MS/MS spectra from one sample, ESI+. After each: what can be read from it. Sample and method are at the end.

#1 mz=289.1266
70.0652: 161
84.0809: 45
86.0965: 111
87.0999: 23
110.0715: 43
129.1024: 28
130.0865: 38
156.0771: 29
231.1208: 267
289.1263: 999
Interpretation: Small ions: 156.0771 C6H10N3O2+, 130.0865 C6H12NO2+, 129.1024 C6H13N2O+, 110.0715 C5H8N3+, 86.0965 C5H12N+, 84.0809 C5H10N+, 70.0652 C4H8N+. No confident formula. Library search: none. Eluted at 3.0 min.

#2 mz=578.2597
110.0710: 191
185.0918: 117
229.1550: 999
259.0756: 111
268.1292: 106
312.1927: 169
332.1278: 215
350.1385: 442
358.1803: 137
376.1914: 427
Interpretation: Small ions: 110.0710 C5H8N3+. No confident formula. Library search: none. Eluted at 3.0 min.

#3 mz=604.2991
86.0965: 233 C5H12N+
136.0759: 351 C8H10NO+
169.1339: 395 C9H17N2O+
197.1288: 336 C10H17N2O2+
233.1290: 156 C13H17N2O2+
244.1296: 710 C10H18N3O4+
245.1135: 999 C10H17N2O5+
245.1327: 179
360.1917: 163 C19H26N3O4+
604.3069: 228
Interpretation: C29H42N5O9+; most likely C29H41N5O9 as [M+H]+. No structure assigned. Confidence 0.80. Eluted at 3.0 min.
Chance of each structure for C29H41N5O9 [M+H]+: beta-casochemotide-1, CC(C)C(NC(=O)C1CCCN1C(=O)C(N)Cc1ccc(O)cc1)C(=O)NC(CCC(=O)O)C(=O)N1CCCC1C(=O)O, p=30%; CC(C)C(NC(=O)C1CCCN1)C(=O)NC(Cc1ccc(O)cc1)C(=O)NC(CCC(=O)O)C(=O)N1CCCC1C(=O)O (in silico), p=10%; other, p=60%

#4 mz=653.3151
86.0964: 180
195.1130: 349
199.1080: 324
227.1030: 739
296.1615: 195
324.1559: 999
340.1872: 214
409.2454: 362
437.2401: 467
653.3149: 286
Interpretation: Small ions: 86.0964 C5H12N+. No confident formula. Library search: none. Eluted at 3.0 min.

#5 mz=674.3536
130.0500: 35
147.0766: 131 C5H11N2O3+
227.1033: 44
233.1292: 128 C13H17N2O2+
244.1298: 999
261.1240: 59 C14H17N2O3+
504.2461: 210 C24H34N5O7+
Interpretation: Tentatively CC(N)C(=O)NC(C(=O)N1CCCC1C(=O)NC(Cc1ccc(O)cc1)C(=O)N1CCCC1C(=O)NC(CCC(N)=O)C(=O)O)C(C)C or a related isomer (C32H47N7O9, [M+H]+). Confidence 0.52. Eluted at 3.0 min.
Chance of each structure for C32H47N7O9 [M+H]+: CC(N)C(=O)NC(C(=O)N1CCCC1C(=O)NC(Cc1ccc(O)cc1)C(=O)N1CCCC1C(=O)NC(CCC(N)=O)C(=O)O)C(C)C, p=52%; other, p=48%

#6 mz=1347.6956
147.0764: 90 C5H11N2O3+
227.1029: 39
233.1289: 105 C13H17N2O2+
244.1295: 999 C10H18N3O4+
261.1237: 57 C14H17N2O3+
407.1940: 36
504.2456: 511
674.3506: 315
Interpretation: Best ion formula, uncertain: C64H95N14O18+. Confidence 0.88. Eluted at 3.0 min.
Chance of each structure for C32H47N7O9 [2M+H]+: CC(N)C(=O)NC(C(=O)N1CCCC1C(=O)NC(Cc1ccc(O)cc1)C(=O)N1CCCC1C(=O)NC(CCC(N)=O)C(=O)O)C(C)C, p=30%; CCC(C)C(NC(=O)CN)C(=O)N1CCCC1C(=O)NC(Cc1ccc(O)cc1)C(=O)N1CCCC1C(=O)NC(CCC(N)=O)C(=O)O (in silico), p=6%; other, p=64%

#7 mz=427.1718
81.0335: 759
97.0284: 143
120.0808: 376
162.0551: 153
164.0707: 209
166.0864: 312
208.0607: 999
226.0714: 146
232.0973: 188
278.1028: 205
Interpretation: Ranked ion formulas (unconfirmed): C19H27N2O9+, score 0.70. Top candidate: [M+H]+ of C19H26N2O9. Assuming C19H27N2O9+: peaks explained: 278.1028 C14H16NO5+, 232.0973 C13H14NO3+, 226.0714 C10H12NO5+, 208.0607 C10H10NO4+, 166.0864 C9H12NO2+, 164.0707 C9H10NO2+, 162.0551 C9H8NO2+, 120.0808 C8H10N+, 97.0284 C5H5O2+, 81.0335 C5H5O+. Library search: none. Eluted at 3.0 min.

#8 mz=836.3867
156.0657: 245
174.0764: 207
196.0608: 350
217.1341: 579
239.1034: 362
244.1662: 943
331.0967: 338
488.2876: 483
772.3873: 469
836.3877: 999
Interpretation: Small ions: 174.0764 C7H12NO4+, 156.0657 C7H10NO3+. No confident formula. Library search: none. Eluted at 3.0 min.

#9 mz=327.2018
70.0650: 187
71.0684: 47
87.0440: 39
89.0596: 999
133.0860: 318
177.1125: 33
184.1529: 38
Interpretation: Small ions: 89.0596 C4H9O2+, 70.0650 C4H8N+. No confident formula. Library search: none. Eluted at 3.0 min.

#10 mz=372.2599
70.0651: 114
84.0444: 927
86.0964: 701
89.0597: 455 C4H9O2+
102.0550: 504
129.0659: 121
130.0500: 639
133.0860: 253
148.0605: 999
197.1287: 578
Interpretation: Composition C16H38NO8+; not identified further. A better scan would help confirm this. Confidence 0.97. Eluted at 3.0 min.

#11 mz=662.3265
84.0444: 411 C4H6NO+
84.0807: 482 C5H10N+
86.0600: 506 C4H8NO+
86.0963: 769 C5H12N+
110.0712: 999 C5H8N3+
127.0867: 503 C6H11N2O+
129.1023: 552 C6H13N2O+
203.1031: 350
244.1299: 652
314.1726: 381 C15H20N7O+
Interpretation: C29H44N9O9+; most likely C29H43N9O9 as [M+H]+. No structure assigned. A better scan would help confirm this. Confidence 0.77. Eluted at 3.0 min.

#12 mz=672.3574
84.0444: 385 C4H6NO+
101.0710: 392 C4H9N2O+
124.0869: 316 C6H10N3+
197.1288: 364 C10H17N2O2+
212.1035: 304 C9H14N3O3+
226.1192: 999 C10H16N3O3+
325.1877: 325 C15H25N4O4+
331.1618: 902 C13H23N4O6+
339.2035: 415 C16H27N4O4+
672.3566: 459 C29H50N7O11+ precursor
Interpretation: Best ion formula, uncertain: C29H50N7O11+. Confidence 0.56. Eluted at 3.0 min.

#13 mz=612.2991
86.0964: 212 C5H12N+
115.0866: 419 C5H11N2O+
198.1239: 113 C9H16N3O2+
216.0983: 117 C8H14N3O4+
217.0824: 89 C8H13N2O5+
226.1191: 893 C10H16N3O3+
313.1509: 171 C13H21N4O5+
314.1349: 293 C13H20N3O6+
314.1722: 108
331.1614: 999 C13H23N4O6+
Interpretation: Best ion formula, uncertain: C26H42N7O10+. This ion alone may not settle the call. Confidence 0.80. Eluted at 3.0 min.

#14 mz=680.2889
84.0808: 568 C5H10N+
86.0600: 591 C4H8NO+
86.0964: 451 C5H12N+
120.0807: 657 C8H10N+
127.0866: 492 C6H11N2O+
129.1024: 894 C6H13N2O+
167.0818: 445 C8H11N2O2+
185.0927: 627 C8H13N2O3+
229.1557: 641
437.2055: 999 C23H30N2NaO5+
Interpretation: Best ion formula, uncertain: C32H43N5NaO10+. This ion alone may not settle the call. Confidence 0.56. Eluted at 3.0 min.

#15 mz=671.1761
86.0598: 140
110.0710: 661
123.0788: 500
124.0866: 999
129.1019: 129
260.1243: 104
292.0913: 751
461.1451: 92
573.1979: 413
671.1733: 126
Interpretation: Mass differences fit H3PO4 to 573.1979. Small ions: 129.1019 C6H13N2O+, 124.0866 C6H10N3+, 110.0710 C5H8N3+, 86.0598 C4H8NO+. No confident formula. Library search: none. Eluted at 3.0 min.

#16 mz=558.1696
72.0807: 644 C4H10N+
86.0964: 422 C5H12N+
120.0808: 999 C8H10N+
129.1023: 361 C6H13N2O+
203.1031: 812 C8H15N2O4+
204.1066: 398
221.1293: 440 C12H17N2O2+
256.1667: 394
257.1694: 392
269.0966: 401
Interpretation: C22H32N5O8S2+; most likely C22H31N5O8S2 as [M+H]+. No structure assigned. A better scan would help confirm this. Confidence 0.73. Eluted at 3.1 min.

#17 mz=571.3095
84.0807: 77 C5H10N+
86.0963: 154 C5H12N+
129.1022: 128 C6H13N2O+
187.1078: 80 C8H15N2O3+
197.1286: 78 C10H17N2O2+
213.0872: 181 C9H13N2O4+
215.1393: 350 C10H19N2O3+
230.1139: 999 C9H16N3O4+
243.1344: 139 C11H19N2O4+
244.1294: 113 C10H18N3O4+
Interpretation: Tentatively CCC(C)C(NC(=O)C(N)CCC(=O)O)C(=O)NC(C(=O)N1CCCC1C(=O)NC(CC(N)=O)C(=O)O)C(C)C or a related isomer (C25H42N6O9, [M+H]+). Confidence 0.52. Eluted at 3.1 min.
Chance of each structure for C25H42N6O9 [M+H]+: CCC(C)C(NC(=O)C(N)CCC(=O)O)C(=O)NC(C(=O)N1CCCC1C(=O)NC(CC(N)=O)C(=O)O)C(C)C, p=28%; other, p=72%

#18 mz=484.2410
70.0651: 999 C4H8N+
72.0807: 134 C4H10N+
84.0443: 66 C4H6NO+
84.0807: 177 C5H10N+
86.0964: 254 C5H12N+
129.1024: 140 C6H13N2O+
169.1339: 103 C9H17N2O+
183.1498: 148 C10H19N2O+
244.1303: 79
351.2041: 129
Interpretation: C21H34N5O8+; most likely C21H33N5O8 as [M+H]+. No structure assigned. Likely class: Polypeptides. Confidence 0.83. Eluted at 3.1 min.

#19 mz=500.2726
70.0651: 361 C4H8N+
72.0807: 50 C4H10N+
86.0964: 71 C5H12N+
116.0707: 250 C5H10NO2+
130.0500: 76 C5H8NO3+
147.0766: 205 C5H11N2O3+
227.1036: 63 C10H15N2O4+
229.1555: 127 C11H21N2O3+
244.1302: 999 C10H18N3O4+
Interpretation: Best ion formula, uncertain: C22H38N5O8+. This ion alone may not settle the call. Confidence 0.76. Eluted at 3.1 min.

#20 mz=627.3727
86.0963: 320 C5H12N+
169.1335: 379 C9H17N2O+
183.1492: 424 C10H19N2O+
197.1284: 378 C10H17N2O2+
211.1441: 302 C11H19N2O2+
217.1185: 999 C9H17N2O4+
312.1922: 634 C15H26N3O4+
318.1661: 473 C13H24N3O6+
411.2607: 863 C20H35N4O5+
627.3698: 414 C29H51N6O9+ precursor
Interpretation: Tentatively CCC(C)C(NC(=O)C1CCCN1C(=O)C(N)C(C)C)C(=O)NC(C(=O)N1CCCC1C(=O)NC(C(=O)O)C(C)O)C(C)O or a related isomer (C29H50N6O9, [M+H]+). Confidence 0.52. Eluted at 3.1 min.
Chance of each structure for C29H50N6O9 [M+H]+: CCC(C)C(NC(=O)C1CCCN1C(=O)C(N)C(C)C)C(=O)NC(C(=O)N1CCCC1C(=O)NC(C(=O)O)C(C)O)C(C)O, p=26%; CC(C)CC(NC(=O)C1CCCN1C(=O)C(N)C(C)C)C(=O)NC(C(=O)N1CCCC1C(=O)NC(C(=O)O)C(C)O)C(C)O (in silico), p=6%; other, p=68%

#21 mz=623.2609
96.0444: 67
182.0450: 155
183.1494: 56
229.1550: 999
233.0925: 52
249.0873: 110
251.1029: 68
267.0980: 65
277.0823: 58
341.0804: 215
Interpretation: Small ions: 96.0444 C5H6NO+. Ranked ion formulas (unconfirmed): C33H39N2O10+, score 0.13. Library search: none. Eluted at 3.1 min.

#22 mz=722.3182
216.0984: 57
217.0824: 47
226.1191: 120 C10H16N3O3+
267.1168: 69
295.1120: 40
323.1718: 81 C15H23N4O4+
328.1661: 75
331.1616: 210 C13H23N4O6+
392.1647: 74
428.2145: 999 C18H30N5O7+
Interpretation: Best ion formula, uncertain: C32H48N7O10S+. Confidence 0.67. Eluted at 3.1 min.
Chance of each structure for C32H47N7O10S [M+H]+: CS(=O)CCC(N)C(=O)NC(Cc1ccccc1)C(=O)N1CCCC1C(=O)N1CCCC1C(=O)NC(CCC(N)=O)C(=O)NC(CO)C(=O)O (in silico), p=10%; other, p=90%

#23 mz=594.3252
86.0963: 70 C5H12N+
127.0866: 254 C6H11N2O+
155.0815: 703 C7H11N2O2+
183.1494: 780 C10H19N2O+
230.1138: 615 C9H16N3O4+
240.1711: 155 C12H22N3O2+
252.1346: 316 C12H18N3O3+
337.2235: 999
365.2183: 563
594.3221: 221 C27H44N7O8+ precursor
Interpretation: Tentatively CCC(C)C(NC(=O)C1CCCN1C(=O)CNC(=O)C1CCCN1)C(=O)N1CCCC1C(=O)NC(CC(N)=O)C(=O)O or a related isomer (C27H43N7O8, [M+H]+). Confidence 0.52. Eluted at 3.1 min.
Chance of each structure for C27H43N7O8 [M+H]+: CCC(C)C(NC(=O)C1CCCN1C(=O)CNC(=O)C1CCCN1)C(=O)N1CCCC1C(=O)NC(CC(N)=O)C(=O)O, p=40%; CC(C)CC(NC(=O)C1CCCN1C(=O)CNC(=O)C1CCCN1)C(=O)N1CCCC1C(=O)NC(CC(N)=O)C(=O)O (in silico), p=4%; other, p=56%

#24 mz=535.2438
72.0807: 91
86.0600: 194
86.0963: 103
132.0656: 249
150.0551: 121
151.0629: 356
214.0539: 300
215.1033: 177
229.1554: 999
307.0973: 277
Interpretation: Small ions: 132.0656 C5H10NO3+, 86.0963 C5H12N+, 86.0600 C4H8NO+, 72.0807 C4H10N+. No confident formula. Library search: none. Eluted at 3.1 min.

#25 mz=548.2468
84.0442: 449 C4H6NO+
86.0961: 173 C5H12N+
101.0707: 153 C4H9N2O+
110.0711: 999 C5H8N3+
209.0560: 260 C9H9N2O4+
227.1142: 272 C9H15N4O3+
229.1551: 881 C11H21N2O3+
241.0822: 169 C10H13N2O5+
369.1417: 106 C15H21N4O7+
548.2487: 118 C24H34N7O8+ precursor
Interpretation: C24H34N7O8+; most likely C24H33N7O8 as [M+H]+. No structure assigned. A better scan would help confirm this. Confidence 0.91. Eluted at 3.1 min.

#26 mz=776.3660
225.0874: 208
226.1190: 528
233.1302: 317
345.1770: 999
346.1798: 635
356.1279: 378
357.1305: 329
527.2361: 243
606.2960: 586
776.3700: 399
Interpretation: No confident formula. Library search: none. Eluted at 3.1 min.

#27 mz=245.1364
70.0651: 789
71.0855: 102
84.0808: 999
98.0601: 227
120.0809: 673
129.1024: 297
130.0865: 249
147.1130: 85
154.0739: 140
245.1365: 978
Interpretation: Small ions: 129.1024 C6H13N2O+, 120.0809 C8H10N+, 98.0601 C5H8NO+, 84.0808 C5H10N+, 71.0855 C5H11+, 70.0651 C4H8N+. Ranked ion formulas (unconfirmed): C8H17N6O3+, score 0.12. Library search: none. Eluted at 3.1 min.

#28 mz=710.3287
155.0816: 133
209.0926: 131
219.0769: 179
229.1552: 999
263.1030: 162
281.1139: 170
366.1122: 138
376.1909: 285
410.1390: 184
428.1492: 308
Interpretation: Small ions: 155.0816 C7H11N2O2+. No confident formula. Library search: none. Eluted at 3.1 min.

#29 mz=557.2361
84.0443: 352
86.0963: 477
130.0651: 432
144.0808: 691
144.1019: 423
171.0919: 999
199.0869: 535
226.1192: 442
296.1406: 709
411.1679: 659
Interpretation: Small ions: 171.0919 C11H11N2+, 144.1019 C7H14NO2+, 144.0808 C10H10N+, 130.0651 C9H8N+, 86.0963 C5H12N+, 84.0443 C4H6NO+. Ranked ion formulas (unconfirmed): C25H37N2O12+, score 0.23. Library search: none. Eluted at 3.1 min.

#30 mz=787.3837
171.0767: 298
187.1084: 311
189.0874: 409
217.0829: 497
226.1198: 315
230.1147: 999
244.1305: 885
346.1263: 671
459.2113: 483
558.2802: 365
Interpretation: Small ions: 171.0767 C7H11N2O3+. No confident formula. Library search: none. Eluted at 3.1 min.

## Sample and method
Organism: Escherichia coli
Mass spectrometer: Orbitrap ID-X
Study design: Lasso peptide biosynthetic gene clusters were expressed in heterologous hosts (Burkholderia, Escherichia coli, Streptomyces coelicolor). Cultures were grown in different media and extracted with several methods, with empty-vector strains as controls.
Method: Orbitrap ID-X LC-MS/MS
Extract: XAD resin
Medium: M20
Title: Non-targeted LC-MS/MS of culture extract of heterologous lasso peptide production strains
